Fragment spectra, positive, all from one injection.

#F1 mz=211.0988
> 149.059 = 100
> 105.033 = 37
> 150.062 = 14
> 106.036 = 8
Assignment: [M+H]+ of C11H14O4, probably 2-(2-Hydroxyethoxy)ethyl benzoate, O=C(OCCOCCO)c1ccccc1. Elutes at 3.2 min.
Assigned peaks: 149.059 C9H9O2+ loss of C2H6O2; 105.033 C7H5O+ benzoyl
Candidates for C11H14O4 [M+H]+, with the chance of each: 2-(2-Hydroxyethoxy)ethyl benzoate, O=C(OCCOCCO)c1ccccc1 0.75; other 0.25

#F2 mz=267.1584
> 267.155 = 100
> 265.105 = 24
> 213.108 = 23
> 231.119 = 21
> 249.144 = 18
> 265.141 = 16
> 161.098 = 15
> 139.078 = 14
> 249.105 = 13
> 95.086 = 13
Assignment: Best ion formula, uncertain: C15H23O4+. Elutes at 2.6 min.

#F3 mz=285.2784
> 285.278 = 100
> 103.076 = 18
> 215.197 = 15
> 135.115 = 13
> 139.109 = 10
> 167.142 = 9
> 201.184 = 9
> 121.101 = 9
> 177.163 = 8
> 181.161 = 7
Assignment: Best ion formula, uncertain: C18H37O2+. Elutes at 1.2 min.

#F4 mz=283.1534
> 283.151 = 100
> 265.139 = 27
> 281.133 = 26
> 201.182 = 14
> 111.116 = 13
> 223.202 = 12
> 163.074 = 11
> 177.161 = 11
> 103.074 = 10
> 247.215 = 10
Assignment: Best ion formula, uncertain: C15H23O5+. A better scan would help confirm this. Elutes at 2.4 min.

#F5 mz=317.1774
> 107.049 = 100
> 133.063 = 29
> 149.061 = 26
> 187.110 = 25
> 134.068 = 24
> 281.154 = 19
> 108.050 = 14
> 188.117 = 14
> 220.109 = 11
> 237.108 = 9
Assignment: Best ion formula, uncertain: C19H25O4+. Elutes at 3.1 min.
Assigned peaks: 281.154 C19H21O2+ loss of 2 H2O; 237.108 C13H17O4+ loss of C6H8; 187.110 C13H15O+ loss of C6H10O3; 133.063 C9H9O+ loss of C10H16O3; 107.049 C7H7O+

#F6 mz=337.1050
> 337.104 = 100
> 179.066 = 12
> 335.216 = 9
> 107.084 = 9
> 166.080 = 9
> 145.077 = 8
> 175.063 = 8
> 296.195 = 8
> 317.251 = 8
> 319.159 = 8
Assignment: Best ion formula, uncertain: C15H17N2O7+. A better scan would help confirm this. Elutes at 1.3 min.

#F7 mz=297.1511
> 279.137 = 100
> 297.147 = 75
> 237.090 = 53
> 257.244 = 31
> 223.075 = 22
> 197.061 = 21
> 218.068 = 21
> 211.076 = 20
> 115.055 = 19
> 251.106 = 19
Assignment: Best ion formula, uncertain: C19H21O3+. Elutes at 3.3 min.
Assigned peaks: 297.147 precursor; 279.137 C19H19O2+ loss of H2O; 251.106 C17H15O2+ loss of C2H6O; 237.090 C16H13O2+ loss of C3H8O; 223.075 C15H11O2+ loss of C4H10O; 211.076 C14H11O2+ loss of C5H10O; 115.055 C9H7+ loss of C10H14O3

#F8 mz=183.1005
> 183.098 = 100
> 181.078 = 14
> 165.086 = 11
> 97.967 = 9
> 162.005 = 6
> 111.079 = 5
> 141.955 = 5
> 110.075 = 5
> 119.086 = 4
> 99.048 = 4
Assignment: Best ion formula, uncertain: C10H15O3+. A better scan would help confirm this. Elutes at 1.6 min.

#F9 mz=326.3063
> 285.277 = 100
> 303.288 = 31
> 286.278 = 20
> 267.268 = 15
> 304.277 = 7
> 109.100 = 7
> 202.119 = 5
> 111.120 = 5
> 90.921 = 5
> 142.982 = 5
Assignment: Best ion formula, uncertain: C20H40NO2+. Elutes at 1.6 min.
Assigned peaks: 285.277 C18H37O2+ loss of C2H3N; 267.268 C18H35O+ loss of C2H5NO; 109.100 C8H13+

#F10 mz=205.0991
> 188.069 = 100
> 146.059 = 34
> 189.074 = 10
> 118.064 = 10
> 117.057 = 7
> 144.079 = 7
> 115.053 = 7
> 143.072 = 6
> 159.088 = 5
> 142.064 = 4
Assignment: [M+H]+ of C11H12N2O2, probably Tryptophan, NC(Cc1c[nH]c2ccccc12)C(=O)O. Elutes at 1.0 min.
Assigned peaks: 188.069 C11H10NO2+ loss of NH3; 146.059 C9H8NO+ loss of C2H5NO; 144.079 C10H10N+ loss of CH3NO2; 142.064 C10H8N+ loss of CH5NO2; 118.064 C8H8N+ loss of C3H5NO2; 115.053 C9H7+ loss of C2H6N2O2
Candidates for C11H12N2O2 [M+H]+, with the chance of each: Tryptophan, NC(Cc1c[nH]c2ccccc12)C(=O)O 0.83; other 0.17

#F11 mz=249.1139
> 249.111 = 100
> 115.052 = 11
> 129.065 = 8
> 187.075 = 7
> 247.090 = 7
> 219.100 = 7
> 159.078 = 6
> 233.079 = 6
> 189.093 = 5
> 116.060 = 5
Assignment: Best ion formula, uncertain: C14H17O4+. A better scan would help confirm this. Elutes at 2.9 min.
Assigned peaks: 249.111 precursor; 233.079 C13H13O4+ loss of CH4; 219.100 C13H15O3+ loss of CH2O; 187.075 C12H11O2+ loss of C2H6O2; 159.078 C11H11O+ loss of C3H6O3

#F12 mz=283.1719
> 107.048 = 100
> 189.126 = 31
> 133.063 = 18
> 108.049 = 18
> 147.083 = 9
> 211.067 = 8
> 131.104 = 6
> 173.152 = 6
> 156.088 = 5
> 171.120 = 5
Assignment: Best ion formula, uncertain: C19H23O2+. Elutes at 3.6 min.
Assigned peaks: 189.126 C13H17O+ loss of C6H6O; 133.063 C9H9O+ loss of C10H14O; 107.048 C7H7O+ loss of C12H16O

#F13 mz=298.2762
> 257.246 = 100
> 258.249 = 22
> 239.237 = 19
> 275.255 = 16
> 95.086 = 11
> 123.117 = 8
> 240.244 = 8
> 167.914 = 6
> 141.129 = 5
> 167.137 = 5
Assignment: Best ion formula, uncertain: C18H36NO2+. A better scan would help confirm this. Elutes at 1.6 min.
Assigned peaks: 257.246 C16H33O2+ loss of C2H3N; 239.237 C16H31O+ loss of C2H5NO; 123.117 C9H15+ loss of C9H21NO2; 95.086 C7H11+

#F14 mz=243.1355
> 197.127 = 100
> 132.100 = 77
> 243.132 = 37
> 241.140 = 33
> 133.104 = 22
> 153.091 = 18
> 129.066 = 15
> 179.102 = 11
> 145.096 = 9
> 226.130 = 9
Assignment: Ion C11H19N2O4+, likely [M+H]+ of C11H18N2O4; structure open. Elutes at 2.4 min.
Assigned peaks: 243.132 precursor; 197.127 C10H17N2O2+ loss of CH2O2; 179.102 C6H15N2O4+ loss of C5H4; 153.091 C9H13O2+ loss of C2H6N2O2; 145.096 C6H13N2O2+ loss of C5H6O2; 132.100 C6H14NO2+ loss of C5H5NO2; 129.066 C5H9N2O2+ loss of C6H10O2
Candidates for C11H18N2O4 [M+H]+, with the chance of each: Pyroglutamylleucine, CC(C)CC(NC(=O)C1CCC(=O)N1)C(=O)O 0.29; PyroglutamylIsoleucine, CCC(C)C(NC(=O)C1CCC(=O)N1)C(=O)O 0.12; 2-[(5-oxopyrrolidine-2-carbonyl)amino]hexanoic acid, CCCCC(NC(=O)C1CCC(=O)N1)C(=O)O 0.04; other 0.55

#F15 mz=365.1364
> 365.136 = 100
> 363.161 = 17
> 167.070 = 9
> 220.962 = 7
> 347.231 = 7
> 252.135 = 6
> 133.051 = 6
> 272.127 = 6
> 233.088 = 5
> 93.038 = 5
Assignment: Composition C20H22NaO5+; not identified further. Another ion of the same compound would help confirm this. Elutes at 2.3 min.

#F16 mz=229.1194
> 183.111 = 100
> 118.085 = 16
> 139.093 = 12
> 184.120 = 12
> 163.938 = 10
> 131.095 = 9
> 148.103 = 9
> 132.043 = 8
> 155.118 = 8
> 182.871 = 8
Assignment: Ion C10H17N2O4+, likely [M+H]+ of C10H16N2O4; structure open. A better scan would help confirm this. Elutes at 1.6 min.
Assigned peaks: 183.111 C9H15N2O2+ loss of CH2O2; 155.118 C8H15N2O+ loss of C2H2O3; 132.043 C8H6NO+ loss of C2H11NO3; 118.085 C5H12NO2+ loss of C5H5NO2
Candidates for C10H16N2O4 [M+H]+, with the chance of each: Pyroglutamylvaline, CC(C)C(NC(=O)C1CCC(=O)N1)C(=O)O 0.22; other 0.78

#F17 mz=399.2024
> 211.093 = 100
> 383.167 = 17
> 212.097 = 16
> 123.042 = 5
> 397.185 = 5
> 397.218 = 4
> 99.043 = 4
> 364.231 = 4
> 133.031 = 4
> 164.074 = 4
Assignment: Best ion formula, uncertain: C18H32NaO8+. Another ion of the same compound would help confirm this. Elutes at 3.1 min.
Assigned peaks: 383.167 C17H28NaO8+ loss of CH4

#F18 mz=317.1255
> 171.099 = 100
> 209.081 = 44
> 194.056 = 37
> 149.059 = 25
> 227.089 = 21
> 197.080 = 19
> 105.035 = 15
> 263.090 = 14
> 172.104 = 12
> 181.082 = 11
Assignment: Best ion formula, uncertain: C14H21O8+. A better scan would help confirm this. Elutes at 2.2 min.
Assigned peaks: 263.090 C14H15O5+ loss of 3 H2O; 227.089 C11H15O5+ loss of C3H6O3; 209.081 C11H13O4+ loss of C3H8O4; 197.080 C10H13O4+ loss of C4H8O4; 171.099 C9H15O3+ loss of C5H6O5; 149.059 C9H9O2+ loss of C5H12O6

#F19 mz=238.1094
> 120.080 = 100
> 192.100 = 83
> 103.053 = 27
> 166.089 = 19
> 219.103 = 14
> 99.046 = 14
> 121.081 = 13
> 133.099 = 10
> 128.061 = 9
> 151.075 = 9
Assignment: [M+H]+ of C12H15NO4; a weak lead is N-lactoyl-phenylalanine, CC(O)C(=O)NC(Cc1ccccc1)C(=O)O or something close to it. Elutes at 2.8 min.
Assigned peaks: 192.100 C11H14NO2+ loss of CH2O2; 151.075 C9H11O2+ loss of C3H5NO2; 133.099 C10H13+ loss of C2H3NO4; 120.080 C8H10N+ loss of C4H6O4; 103.053 C8H7+ loss of C4H9NO4
Candidates for C12H15NO4 [M+H]+, with the chance of each: N-lactoyl-phenylalanine, CC(O)C(=O)NC(Cc1ccccc1)C(=O)O 0.31; 2-[(2-methoxyacetyl)amino]-3-phenylpropanoic acid, COCC(=O)NC(Cc1ccccc1)C(=O)O 0.05; 2-(ethoxycarbonylamino)-3-phenylpropanoic acid, CCOC(=O)NC(Cc1ccccc1)C(=O)O 0.03; other 0.61

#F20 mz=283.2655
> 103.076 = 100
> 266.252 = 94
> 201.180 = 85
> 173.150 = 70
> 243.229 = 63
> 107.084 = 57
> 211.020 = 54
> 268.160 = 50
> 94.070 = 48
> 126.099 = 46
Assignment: Best ion formula, uncertain: C18H35O2+. Some main peaks are unassigned, so the spectrum may be mixed. Elutes at 1.7 min.

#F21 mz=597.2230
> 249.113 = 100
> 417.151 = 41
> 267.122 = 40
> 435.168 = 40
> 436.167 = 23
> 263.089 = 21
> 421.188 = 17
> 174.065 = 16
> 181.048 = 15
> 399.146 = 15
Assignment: Best ion formula, uncertain: C28H37O14+. A better scan would help confirm this. Elutes at 2.9 min.
Assigned peaks: 417.151 C22H25O8+ loss of C6H12O6; 267.122 C14H19O5+; 263.089 C14H15O5+; 249.113 C14H17O4+; 181.048 C9H9O4+

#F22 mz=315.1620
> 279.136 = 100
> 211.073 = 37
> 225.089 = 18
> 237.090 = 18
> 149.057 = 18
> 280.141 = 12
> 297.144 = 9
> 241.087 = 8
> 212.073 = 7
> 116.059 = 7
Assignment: Likely metal adduct ion. Elutes at 3.4 min.

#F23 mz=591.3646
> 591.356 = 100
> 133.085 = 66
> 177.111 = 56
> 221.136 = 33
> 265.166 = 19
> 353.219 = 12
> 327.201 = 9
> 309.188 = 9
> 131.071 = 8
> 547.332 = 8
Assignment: Tentatively HO-PEG13-OH, OCCOCCOCCOCCOCCOCCOCCOCCOCCOCCOCCOCCOCCO (C26H54O14, [M+H]+). Elutes at 2.9 min.
Assigned peaks: 591.356 precursor; 547.332 C24H51O13+ loss of C2H4O; 353.219 C16H33O8+; 327.201 C14H31O8+; 309.188 C14H29O7+; 265.166 C12H25O6+; 221.136 C10H21O5+; 177.111 C8H17O4+; 133.085 C6H13O3+; 131.071 C6H11O3+
Candidates for C26H54O14 [M+H]+, with the chance of each: HO-PEG13-OH, OCCOCCOCCOCCOCCOCCOCCOCCOCCOCCOCCOCCOCCO 0.58; other 0.42

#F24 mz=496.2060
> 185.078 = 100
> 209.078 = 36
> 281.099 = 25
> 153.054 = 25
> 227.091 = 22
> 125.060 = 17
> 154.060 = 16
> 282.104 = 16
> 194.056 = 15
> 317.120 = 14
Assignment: Best ion formula, uncertain: C20H34NO13+. Elutes at 2.3 min.

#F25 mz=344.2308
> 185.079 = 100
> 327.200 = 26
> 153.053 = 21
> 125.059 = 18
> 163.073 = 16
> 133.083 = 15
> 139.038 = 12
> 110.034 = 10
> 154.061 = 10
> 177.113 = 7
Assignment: Tentatively heptaethylene glycol, OCCOCCOCCOCCOCCOCCOCCO (C14H30O8, [M+NH4]+). A better scan would help confirm this. Elutes at 2.2 min.
Assigned peaks: 327.200 C14H31O8+ loss of NH3; 185.079 C9H13O4+ loss of C5H21NO4; 163.073 C10H11O2+ loss of C4H23NO6; 153.053 C8H9O3+ loss of C6H25NO5; 139.038 C7H7O3+; 125.059 C7H9O2+
Candidates for C14H30O8 [M+NH4]+, with the chance of each: heptaethylene glycol, OCCOCCOCCOCCOCCOCCOCCO 0.64; other 0.36

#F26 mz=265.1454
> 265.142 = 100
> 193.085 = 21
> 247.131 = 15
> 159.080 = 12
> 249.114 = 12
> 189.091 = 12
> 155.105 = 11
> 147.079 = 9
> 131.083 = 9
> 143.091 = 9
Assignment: Best ion formula, uncertain: C15H21O4+. Elutes at 2.5 min.
Assigned peaks: 265.142 precursor; 247.131 C15H19O3+ loss of H2O; 193.085 C11H13O3+ loss of C4H8O; 189.091 C12H13O2+ loss of C3H8O2; 159.080 C11H11O+ loss of C4H10O3; 155.105 C9H15O2+ loss of C6H6O2; 147.079 C10H11O+ loss of C5H10O3; 131.083 C10H11+ loss of C5H10O4
Candidates for C15H20O4 [M+H]+, with the chance of each: Coronopilin, C=C1C(=O)OC2C1CCC(C)C1(O)CCC(=O)C21C 0.14; Michelenolide, C=C1C(=O)OC2C1CCC1(C)OC1CCC1(C)OC21 0.09; other 0.77

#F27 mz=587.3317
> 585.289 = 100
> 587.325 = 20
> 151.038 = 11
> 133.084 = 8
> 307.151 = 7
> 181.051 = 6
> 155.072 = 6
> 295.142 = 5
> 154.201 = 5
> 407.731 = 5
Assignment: Best ion formula, uncertain: C26H51O14+. A better scan would help confirm this. Some main peaks are unassigned, so the spectrum may be mixed. Elutes at 2.9 min.

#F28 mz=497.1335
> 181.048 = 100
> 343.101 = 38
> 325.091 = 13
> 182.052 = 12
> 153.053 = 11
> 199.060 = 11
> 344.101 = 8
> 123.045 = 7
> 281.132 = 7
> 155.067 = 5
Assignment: Best ion formula, uncertain: C22H25O13+. A better scan would help confirm this. Elutes at 2.9 min.
Assigned peaks: 343.101 C15H19O9+ loss of C7H6O4; 325.091 C15H17O8+ loss of C7H8O5; 199.060 C9H11O5+; 181.048 C9H9O4+; 153.053 C8H9O3+

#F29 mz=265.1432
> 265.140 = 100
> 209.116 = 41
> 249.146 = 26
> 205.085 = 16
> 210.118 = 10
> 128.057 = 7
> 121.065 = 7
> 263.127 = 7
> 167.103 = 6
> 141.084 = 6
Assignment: Best ion formula, uncertain: C15H21O4+. Elutes at 3.1 min.

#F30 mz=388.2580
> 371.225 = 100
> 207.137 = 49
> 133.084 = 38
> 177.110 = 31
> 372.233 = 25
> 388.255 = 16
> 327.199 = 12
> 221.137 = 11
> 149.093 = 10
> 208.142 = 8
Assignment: [M+NH4]+ of C16H34O9, probably Octaethylene glycol, OCCOCCOCCOCCOCCOCCOCCOCCO. Elutes at 2.4 min.
Assigned peaks: 388.255 precursor; 371.225 C16H35O9+ loss of NH3; 327.199 C14H31O8+ loss of C2H7NO; 207.137 C13H19O2+ loss of C3H19NO7; 177.110 C8H17O4+; 133.084 C6H13O3+
Candidates for C16H34O9 [M+NH4]+, with the chance of each: Octaethylene glycol, OCCOCCOCCOCCOCCOCCOCCOCCO 0.81; other 0.19

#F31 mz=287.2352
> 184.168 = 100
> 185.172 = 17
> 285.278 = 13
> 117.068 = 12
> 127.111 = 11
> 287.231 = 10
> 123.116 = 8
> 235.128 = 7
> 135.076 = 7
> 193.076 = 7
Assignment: Best ion formula, uncertain: C15H31N2O3+. A better scan would help confirm this. Elutes at 3.2 min.
Assigned peaks: 287.231 precursor; 184.168 C11H22NO+ loss of C4H9NO2; 135.076 C4H11N2O3+ loss of C11H20; 127.111 C8H15O+ loss of C7H16N2O2; 123.116 C9H15+ loss of C6H16N2O3; 117.068 C9H9+ loss of C6H22N2O3
Candidates for C15H30N2O3 [M+H]+, with the chance of each: carboxymethyl-dimethyl-[3-(octanoylamino)propyl]azanium, CCCCCCCC(=O)NCCC[N+](C)(C)CC(=O)[O-] 0.29; other 0.71

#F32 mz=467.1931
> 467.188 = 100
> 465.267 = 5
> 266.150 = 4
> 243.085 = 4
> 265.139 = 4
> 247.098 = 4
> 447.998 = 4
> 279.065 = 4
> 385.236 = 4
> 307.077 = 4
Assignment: Best ion formula, uncertain: C21H32NaO10+. Another ion of the same compound would help confirm this. Elutes at 2.5 min.

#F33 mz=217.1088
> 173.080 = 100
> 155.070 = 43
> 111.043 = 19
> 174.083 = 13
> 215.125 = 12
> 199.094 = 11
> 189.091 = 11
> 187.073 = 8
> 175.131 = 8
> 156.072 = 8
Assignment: Tentatively Lactone G (AA-DEG), O=C1CCCCC(=O)OCCOCCO1 (C10H16O5, [M+H]+). A better scan would help confirm this. Elutes at 2.7 min.
Assigned peaks: 199.094 C10H15O4+ loss of H2O; 173.080 C8H13O4+ loss of C2H4O; 155.070 C8H11O3+ loss of C2H6O2; 111.043 C6H7O2+ loss of C4H10O3
Candidates for C10H16O5 [M+H]+, with the chance of each: Lactone G (AA-DEG), O=C1CCCCC(=O)OCCOCCO1 0.52; other 0.48

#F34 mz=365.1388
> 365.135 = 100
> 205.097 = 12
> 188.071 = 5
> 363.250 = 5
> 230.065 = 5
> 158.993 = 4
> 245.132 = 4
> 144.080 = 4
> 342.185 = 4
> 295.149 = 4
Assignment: Best ion formula, uncertain: C20H22NaO5+. Another ion of the same compound would help confirm this. Elutes at 0.9 min.

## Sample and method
Sample origin: Homo sapiens
Acquired on: maXis
Material: skin swab
Project: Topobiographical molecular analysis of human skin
